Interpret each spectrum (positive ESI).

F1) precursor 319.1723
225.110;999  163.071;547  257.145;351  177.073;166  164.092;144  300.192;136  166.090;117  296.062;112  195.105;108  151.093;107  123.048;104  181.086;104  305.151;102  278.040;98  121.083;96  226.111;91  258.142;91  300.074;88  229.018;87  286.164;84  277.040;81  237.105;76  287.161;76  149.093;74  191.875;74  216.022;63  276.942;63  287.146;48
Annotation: Likely formula C11H22N6O5 ([M+H]+, ion C11H23N6O5+). A better scan would help confirm this. It comes off at 2.7 min.
Chance of each structure for C11H22N6O5 [M+H]+: COCN(CO)c1nc(NCO)nc(N(COC)COC)n1: 0.28 | COCNc1nc(N(CO)COC)nc(N(CO)COC)n1: 0.17 | other: 0.55
Annotated peaks: 149.093 C5H13N2O3+ | 163.071 C5H11N2O4+ | 225.110 C8H13N6O2+ | 287.146 C10H19N6O4+

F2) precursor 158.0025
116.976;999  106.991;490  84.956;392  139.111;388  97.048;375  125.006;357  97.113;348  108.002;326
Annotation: Reads as inorganic or metal-containing ion. A better scan would help confirm this. It comes off at 3.2 min.

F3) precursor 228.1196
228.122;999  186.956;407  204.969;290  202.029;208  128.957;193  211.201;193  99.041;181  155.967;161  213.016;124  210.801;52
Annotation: Ion formula probably C9H19NNaO4+. Another ion of the same compound would help confirm this. Some main peaks are unassigned, so the spectrum may be mixed. It comes off at 3.3 min.

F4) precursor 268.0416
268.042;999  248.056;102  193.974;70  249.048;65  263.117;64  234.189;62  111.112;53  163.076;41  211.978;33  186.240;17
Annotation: Ion formula C10H12FNNaO3S+; adduct and structure open. Another ion of the same compound would help confirm this. It comes off at 3.5 min.

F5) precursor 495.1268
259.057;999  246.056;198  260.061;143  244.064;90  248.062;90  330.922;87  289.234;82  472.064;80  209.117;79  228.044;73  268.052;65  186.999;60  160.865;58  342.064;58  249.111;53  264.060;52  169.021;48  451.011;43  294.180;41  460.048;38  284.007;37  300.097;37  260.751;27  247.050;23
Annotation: Ion formula probably C24H24NaO10+. It comes off at 3.5 min.
Annotated peaks: 209.117 C12H17O3+ | 259.057 C12H12NaO5+

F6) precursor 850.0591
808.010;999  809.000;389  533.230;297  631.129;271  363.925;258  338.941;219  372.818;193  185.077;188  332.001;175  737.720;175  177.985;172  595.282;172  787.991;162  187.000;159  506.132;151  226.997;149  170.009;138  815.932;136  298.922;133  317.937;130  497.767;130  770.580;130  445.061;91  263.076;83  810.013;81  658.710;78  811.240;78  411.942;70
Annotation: Neutral losses: C3H6 to 808.010. Fragments with one fitting formula: 170.009 C6H4NO5+. It comes off at 4.0 min.

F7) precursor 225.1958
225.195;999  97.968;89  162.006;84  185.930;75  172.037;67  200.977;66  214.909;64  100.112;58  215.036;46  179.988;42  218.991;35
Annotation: Ion formula probably C13H25N2O+. A better scan would help confirm this. It comes off at 4.5 min.

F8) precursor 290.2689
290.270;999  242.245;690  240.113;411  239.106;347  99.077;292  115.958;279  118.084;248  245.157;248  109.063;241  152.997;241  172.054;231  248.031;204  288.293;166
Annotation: Ion formula probably C16H36NO3+. A better scan would help confirm this. Some main peaks are unassigned, so the spectrum may be mixed. It comes off at 4.7 min.

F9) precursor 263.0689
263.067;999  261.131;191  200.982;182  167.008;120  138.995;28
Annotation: Ion formula C15H12NaO3+; adduct and structure open. Another ion of the same compound would help confirm this. It comes off at 4.7 min.

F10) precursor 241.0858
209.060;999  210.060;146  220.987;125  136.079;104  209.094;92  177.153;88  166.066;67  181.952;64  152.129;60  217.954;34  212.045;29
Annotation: Likely formula C15H12O3 ([M+H]+, ion C15H13O3+). It comes off at 4.7 min.
Chance of each structure for C15H12O3 [M+H]+: Methyl 2-benzoylbenzoate, COC(=O)c1ccccc1C(=O)c1ccccc1: 0.49 | other: 0.51
Annotated peaks: 209.060 C14H9O2+

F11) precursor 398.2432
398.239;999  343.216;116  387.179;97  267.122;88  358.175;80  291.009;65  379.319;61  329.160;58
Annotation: Ion formula probably C21H33N3NaO3+. Another ion of the same compound would help confirm this. It comes off at 5.0 min.

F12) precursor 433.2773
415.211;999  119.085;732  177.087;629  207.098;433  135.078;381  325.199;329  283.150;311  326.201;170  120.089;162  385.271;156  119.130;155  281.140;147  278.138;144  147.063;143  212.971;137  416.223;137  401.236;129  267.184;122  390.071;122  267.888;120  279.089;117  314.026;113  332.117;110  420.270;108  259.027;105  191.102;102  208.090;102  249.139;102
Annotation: Neutral losses: CH4S to 385.271. Fragments with one fitting formula: 119.130 C4H15N4+, 119.085 C9H11+. It comes off at 5.2 min.

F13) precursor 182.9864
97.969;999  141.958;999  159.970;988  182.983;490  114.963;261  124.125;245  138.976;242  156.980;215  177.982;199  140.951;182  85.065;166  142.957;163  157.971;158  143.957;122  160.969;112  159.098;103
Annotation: Reads as inorganic or metal-containing ion. It comes off at 5.4 min.

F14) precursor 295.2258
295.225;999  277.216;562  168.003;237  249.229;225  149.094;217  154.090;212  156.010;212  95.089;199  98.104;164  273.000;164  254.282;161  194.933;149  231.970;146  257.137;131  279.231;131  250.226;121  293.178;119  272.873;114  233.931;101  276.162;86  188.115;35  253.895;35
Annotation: Ion formula probably C18H31O3+. A better scan would help confirm this. Some main peaks are unassigned, so the spectrum may be mixed. It comes off at 5.7 min.

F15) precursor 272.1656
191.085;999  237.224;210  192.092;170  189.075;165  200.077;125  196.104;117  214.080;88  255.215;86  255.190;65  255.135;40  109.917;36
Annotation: Ion formula probably C17H22NO2+. It comes off at 5.8 min.
Annotated peaks: 191.085 C15H11+ | 192.092 C15H12+•

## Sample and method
Sample origin: Homo sapiens
Acquired on: maXis
Material: saliva
Method: C18 reverse phase, ESI positive, maXis
Extract: methanol-water (4:1)
Clinical group: severe dental caries
Dentition stage: Mixed
Dataset: Children Saliva
